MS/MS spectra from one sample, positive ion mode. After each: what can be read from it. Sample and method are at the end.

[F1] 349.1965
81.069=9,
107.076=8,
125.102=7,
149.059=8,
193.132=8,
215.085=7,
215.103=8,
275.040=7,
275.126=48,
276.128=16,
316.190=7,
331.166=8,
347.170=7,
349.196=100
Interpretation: Composition C18H30NaO5+; not identified further. This ion alone may not settle the call. It comes off at 5.1 min.

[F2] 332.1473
79.952=5,
105.028=7,
123.116=4 C9H15+,
148.987=5,
149.059=100 C9H9O2+,
150.060=14,
159.095=4,
171.103=5,
194.104=4 C7H16NO5+,
233.229=4,
251.207=6,
279.229=10,
295.229=5,
315.105=6
Interpretation: Ion formula probably C18H22NO5+. It comes off at 5.1 min.

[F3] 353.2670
93.068=10 C7H9+,
107.091=7,
138.140=7,
149.135=8,
163.151=11,
233.084=8,
233.228=8 C17H29+,
243.213=27 C18H27+,
244.215=7,
261.132=9,
261.221=100 C18H29O+,
262.185=7,
262.225=16,
353.267=61 C21H37O4+ (precursor)
Interpretation: Tentatively the lipid MG 18:3 (C21H36O4, [M+H]+). It comes off at 5.5 min.

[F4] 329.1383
119.049=18 C8H7O+,
149.060=49 C9H9O2+,
150.062=4,
163.075=100 C10H11O2+,
164.077=11
Interpretation: [M+H]+ of C19H20O5; best candidate, uncertain: 2-(2-benzoyloxyethoxy)ethyl 4-methylbenzoate, Cc1ccc(C(=O)OCCOCCOC(=O)c2ccccc2)cc1. Class: Benzene and substituted derivatives. It comes off at 5.7 min.
Candidates for C19H20O5 [M+H]+, with the chance of each: 61% 2-(2-benzoyloxyethoxy)ethyl 4-methylbenzoate, Cc1ccc(C(=O)OCCOCCOC(=O)c2ccccc2)cc1 | 39% something else

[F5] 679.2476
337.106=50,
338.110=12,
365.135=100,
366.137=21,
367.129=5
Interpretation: Ion formula probably C38H40NaO10+. This ion alone may not settle the call. It comes off at 5.5 min.

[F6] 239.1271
98.982=11,
105.037=12,
115.027=9,
117.092=11 C6H13O2+,
123.081=6 C8H11O+,
134.102=7,
159.113=7,
163.074=100 C10H11O2+,
164.082=7,
185.058=7,
195.170=9,
211.166=7,
221.152=14,
239.126=14 C13H19O4+ (precursor)
Interpretation: C13H19O4+; most likely C13H18O4 as [M+H]+. No structure assigned. Class: Benzene and substituted derivatives. This scan alone may not settle the call. It comes off at 5.1 min.
Candidates for C13H18O4 [M+H]+, with the chance of each: 29% 1-(2-hydroxypropoxy)propan-2-yl benzoate, CC(O)COCC(C)OC(=O)c1ccccc1 | 6% 1-(1-hydroxypropan-2-yloxy)propan-2-yl benzoate, CC(CO)OCC(C)OC(=O)c1ccccc1 | 65% something else

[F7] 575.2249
183.129=4,
198.082=4,
227.203=12 C14H27O2+,
261.112=52,
262.117=8,
313.279=5,
333.159=5,
337.105=100,
338.107=23,
365.147=15,
573.249=5,
573.280=10,
573.322=5,
573.370=9
Interpretation: C31H36NaO9+; most likely C31H36O9 as [M+Na]+. No structure assigned. This scan alone may not settle the call. It comes off at 5.5 min.

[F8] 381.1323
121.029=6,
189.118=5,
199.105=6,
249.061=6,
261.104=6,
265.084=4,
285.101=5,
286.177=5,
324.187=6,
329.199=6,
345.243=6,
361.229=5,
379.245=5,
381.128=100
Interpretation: Ion formula probably C20H22NaO6+. This ion alone may not settle the call. It comes off at 5.2 min.

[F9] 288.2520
79.056=4,
106.087=22 C4H12NO2+,
209.107=3,
226.216=100 C14H28NO+,
227.225=19,
240.117=4,
288.253=58 C16H34NO3+ (precursor)
Interpretation: [M+H]+ of C16H33NO3; a weak lead is N-[2-(2-hydroxyethoxy)ethyl]dodecanamide, CCCCCCCCCCCC(=O)NCCOCCO or something close to it. Class: Fatty Acyls. It comes off at 5.3 min.
Candidates for C16H33NO3 [M+H]+, with the chance of each: 51% N-[2-(2-hydroxyethoxy)ethyl]dodecanamide, CCCCCCCCCCCC(=O)NCCOCCO | 49% something else

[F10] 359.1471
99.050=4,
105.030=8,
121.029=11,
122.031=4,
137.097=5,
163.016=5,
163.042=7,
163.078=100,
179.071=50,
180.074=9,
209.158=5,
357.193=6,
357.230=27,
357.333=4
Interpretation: Composition C20H23O6+; not identified further. This scan alone may not settle the call. Some main peaks are unassigned, so the spectrum may be mixed. It comes off at 5.2 min.

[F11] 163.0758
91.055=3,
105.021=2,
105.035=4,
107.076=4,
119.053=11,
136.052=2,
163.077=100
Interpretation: Composition C10H11O2+; not identified further. This scan alone may not settle the call. It comes off at 5.7 min.

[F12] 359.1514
105.032=6 C7H5O+,
109.100=5 C8H13+,
121.030=10 C7H5O2+,
163.076=100 C10H11O2+,
164.079=5,
171.144=6,
179.068=50 C10H11O3+,
180.072=13,
263.050=4,
277.100=4,
341.103=5,
353.090=5,
357.203=7,
357.227=11
Interpretation: Composition C20H23O6+; not identified further. This scan alone may not settle the call. It comes off at 5.3 min.

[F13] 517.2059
105.034=5 C7H5O+,
149.059=100 C9H9O2+,
150.064=8,
193.088=43 C11H13O3+,
194.084=4,
307.115=24 C16H19O6+,
308.123=5,
351.150=7,
352.147=3
Interpretation: Ion formula probably C27H33O10+. Class: Benzene and substituted derivatives. It comes off at 5.8 min.
Candidates for C27H32O10 [M+H]+, with the chance of each: 15% O=C(CCCC(=O)OCCOCCOC(=O)c1ccccc1)OCCOCCOC(=O)c1ccccc1 (in silico) | 3% CC(C)(C(=O)OCCOCCOC(=O)c1ccccc1)C(=O)OCCOCCOC(=O)c1ccccc1 (in silico) | 82% something else

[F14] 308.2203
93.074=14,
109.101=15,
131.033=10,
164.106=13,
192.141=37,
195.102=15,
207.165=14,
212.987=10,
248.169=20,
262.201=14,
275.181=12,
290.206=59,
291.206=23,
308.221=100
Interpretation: Composition C18H30NO3+; not identified further. This scan alone may not settle the call. It comes off at 5.7 min.

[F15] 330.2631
99.085=8,
105.066=8,
109.080=10,
125.091=11,
143.095=9,
149.059=100 C9H9O2+,
171.103=14 C9H15O3+,
177.123=9,
177.163=10 C13H21+,
267.063=8,
277.175=9,
277.219=26 C18H29O2+,
295.228=19 C18H31O3+,
313.197=9
Interpretation: Ion formula probably C18H36NO4+. It comes off at 5.3 min.

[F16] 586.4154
133.085=5 C6H13O3+,
199.169=100 C12H23O2+,
200.172=16,
569.390=15 C28H57O11+,
570.381=3,
586.414=53 C28H60NO11+ (precursor)
Interpretation: [M+NH4]+ of C28H56O11; best candidate, uncertain: CCCCCCCCCC(=O)OCCOCCOCCOCCOCCOCCOCCOCCOCCO. Class: Fatty Acyls. It comes off at 5.6 min.
Candidates for C28H56O11 [M+NH4]+, with the chance of each: 69% CCCCCCCCCC(=O)OCCOCCOCCOCCOCCOCCOCCOCCOCCO | 31% something else

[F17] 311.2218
95.078=8,
137.101=9,
139.115=8,
141.088=8,
149.065=15,
167.104=9,
193.112=13,
265.214=17 C17H29O2+,
275.192=8,
293.149=11,
293.210=100 C18H29O3+,
294.211=9,
295.227=10,
311.225=23 C18H31O4+ (precursor)
Interpretation: C18H31O4+; most likely C18H30O4 as [M+H]+. No structure assigned. This scan alone may not settle the call. It comes off at 5.5 min.

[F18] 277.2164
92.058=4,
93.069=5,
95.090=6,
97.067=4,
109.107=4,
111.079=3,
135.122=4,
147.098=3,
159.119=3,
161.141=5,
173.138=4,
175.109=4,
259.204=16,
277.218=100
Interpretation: Ion formula probably C18H29O2+. It comes off at 5.2 min.

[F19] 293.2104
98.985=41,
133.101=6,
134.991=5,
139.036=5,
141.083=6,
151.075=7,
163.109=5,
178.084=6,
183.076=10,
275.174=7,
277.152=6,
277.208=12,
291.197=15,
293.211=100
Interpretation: Ion formula probably C18H29O3+. This scan alone may not settle the call. It comes off at 5.7 min.

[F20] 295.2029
98.984=100 H4O4P+,
145.103=6 C11H13+,
152.124=6,
163.094=7,
183.101=6,
221.147=6,
250.939=7,
251.235=6,
259.211=7,
277.180=8,
277.217=11,
278.212=7,
279.237=7,
293.205=20
Interpretation: Ion formula probably C14H32O4P+. It comes off at 5.7 min.

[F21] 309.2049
137.097=10 C9H13O+,
163.116=5,
165.095=4,
179.104=6,
191.112=4,
207.138=21 C13H19O2+,
245.194=7,
273.189=14,
274.186=4,
291.128=6,
291.193=100 C18H27O3+,
292.199=17
Interpretation: C18H29O4+; most likely C18H28O4 as [M+H]+. No structure assigned. It comes off at 5.2 min.

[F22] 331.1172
105.019=4 C3H5O4+,
105.033=10 C7H5O+,
121.029=25 C7H5O2+,
149.058=94 C9H9O2+,
150.051=4,
150.067=10,
165.012=6,
165.054=100 C9H9O3+,
166.055=9,
226.206=4,
315.122=4
Interpretation: C18H19O6+; most likely C18H18O6 as [M+H]+. No structure assigned. Class: Benzene and substituted derivatives. This scan alone may not settle the call. It comes off at 5.6 min.
Candidates for C18H18O6 [M+H]+, with the chance of each: 7% O=C(OCCOCCOC(=O)c1ccc(O)cc1)c1ccccc1 (in silico) | 4% O=C(OCCOCCOC(=O)c1ccccc1O)c1ccccc1 (in silico) | 89% something else

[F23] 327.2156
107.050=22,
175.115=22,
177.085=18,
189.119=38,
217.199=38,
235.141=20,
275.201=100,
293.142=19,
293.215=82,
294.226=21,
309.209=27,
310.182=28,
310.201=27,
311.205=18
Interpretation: Ion formula probably C18H31O5+. This scan alone may not settle the call. Some main peaks are unassigned, so the spectrum may be mixed. It comes off at 5.1 min.

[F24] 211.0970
95.080=9,
105.034=79 C7H5O+,
148.993=4,
149.014=11,
149.059=100 C9H9O2+,
150.079=14,
169.119=7,
193.087=11 C11H13O3+,
209.088=9,
211.095=20
Interpretation: Ion formula probably C11H15O4+. It comes off at 5.1 min.
Candidates for C11H14O4 [M+H]+, with the chance of each: 43% 2-(2-Hydroxyethoxy)ethyl benzoate, O=C(OCCOCCO)c1ccccc1 | 57% something else

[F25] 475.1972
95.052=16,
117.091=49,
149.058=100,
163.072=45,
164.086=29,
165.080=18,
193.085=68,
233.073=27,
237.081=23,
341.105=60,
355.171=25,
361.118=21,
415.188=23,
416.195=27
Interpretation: Unknown. It comes off at 5.1 min.

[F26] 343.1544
105.030=28,
127.105=4,
128.967=4,
139.110=4 C9H15O+,
149.061=17 C9H9O2+,
149.131=4 C11H17+,
163.074=100 C10H11O2+,
164.079=15,
165.069=6 C13H9+,
173.113=5,
239.001=4,
267.016=5,
283.029=11,
327.236=5
Interpretation: [M+H]+ of C20H22O5; best candidate, uncertain: Di(propylene glycol) dibenzoate, CC(COCC(C)OC(=O)c1ccccc1)OC(=O)c1ccccc1. It comes off at 5.5 min.
Candidates for C20H22O5 [M+H]+, with the chance of each: 54% Di(propylene glycol) dibenzoate, CC(COCC(C)OC(=O)c1ccccc1)OC(=O)c1ccccc1 | 8% 2-(2-benzoyloxypropoxy)propyl benzoate, CC(COC(=O)c1ccccc1)OCC(C)OC(=O)c1ccccc1 | 6% 3-(3-benzoyloxypropoxy)propyl benzoate, O=C(OCCCOCCCOC(=O)c1ccccc1)c1ccccc1 | 32% something else

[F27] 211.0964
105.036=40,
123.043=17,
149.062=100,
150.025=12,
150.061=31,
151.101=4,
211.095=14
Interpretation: Composition C11H15O4+; not identified further. This scan alone may not settle the call. Some main peaks are unassigned, so the spectrum may be mixed. It comes off at 5.7 min.

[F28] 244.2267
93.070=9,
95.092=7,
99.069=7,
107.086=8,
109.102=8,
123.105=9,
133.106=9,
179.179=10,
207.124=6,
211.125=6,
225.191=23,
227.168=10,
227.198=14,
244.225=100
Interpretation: Ion formula probably C14H30NO2+. This ion alone may not settle the call. It comes off at 5.3 min.

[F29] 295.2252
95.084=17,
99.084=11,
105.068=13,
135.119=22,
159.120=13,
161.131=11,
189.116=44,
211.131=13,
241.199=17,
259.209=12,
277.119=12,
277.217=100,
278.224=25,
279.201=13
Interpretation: Neutral losses: H2O to 277.217. It comes off at 5.3 min.

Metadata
Source given for the study: environmental samples
Instrument: maXis
Sample metadata: setting: temperate forest facility; material: soil swab near human cadaver; method: reverse phase C18, positive ESI, maXis II; treatment: cadaver decomposition
Data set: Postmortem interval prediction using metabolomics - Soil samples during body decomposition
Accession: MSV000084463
